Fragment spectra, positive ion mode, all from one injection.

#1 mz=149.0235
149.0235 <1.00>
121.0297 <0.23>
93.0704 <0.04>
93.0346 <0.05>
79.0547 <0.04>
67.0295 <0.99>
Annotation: The ion is C8H5O3+. Observed at 3 s.

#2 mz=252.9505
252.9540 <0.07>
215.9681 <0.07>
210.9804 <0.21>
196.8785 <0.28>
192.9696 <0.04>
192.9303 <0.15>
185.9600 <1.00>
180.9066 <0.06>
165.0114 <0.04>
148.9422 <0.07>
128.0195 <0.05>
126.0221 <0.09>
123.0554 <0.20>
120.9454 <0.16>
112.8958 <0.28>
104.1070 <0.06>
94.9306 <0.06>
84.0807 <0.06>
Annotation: Mass differences fit C2H4O2 to 192.9303. No formula scored well. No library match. Observed at 21 s.

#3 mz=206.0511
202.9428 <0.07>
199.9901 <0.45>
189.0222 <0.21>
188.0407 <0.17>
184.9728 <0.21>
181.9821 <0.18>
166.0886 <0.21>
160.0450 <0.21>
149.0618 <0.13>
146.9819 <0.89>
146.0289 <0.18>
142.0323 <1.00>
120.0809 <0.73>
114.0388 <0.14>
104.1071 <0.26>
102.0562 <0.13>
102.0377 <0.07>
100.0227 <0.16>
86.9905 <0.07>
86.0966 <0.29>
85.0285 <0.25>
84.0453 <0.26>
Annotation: Mass differences fit H2O to 188.0407, CH2O2 to 160.0450, C2H4O2 to 146.0289. Low-mass fragments fit 102.0562 C4H8NO2+, 84.0453 C4H6NO+. No formula scored well. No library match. Observed at 37 s.

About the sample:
Species: Mus musculus
Instrument: Q-Exactive
Preparation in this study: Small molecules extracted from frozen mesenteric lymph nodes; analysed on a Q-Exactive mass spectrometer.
Sample metadata: material: mesenteric lymph node; medium: high-fat diet; genotype: LDLR knockout
Project: Mouse Mesenteric Lymph Node Metabolites
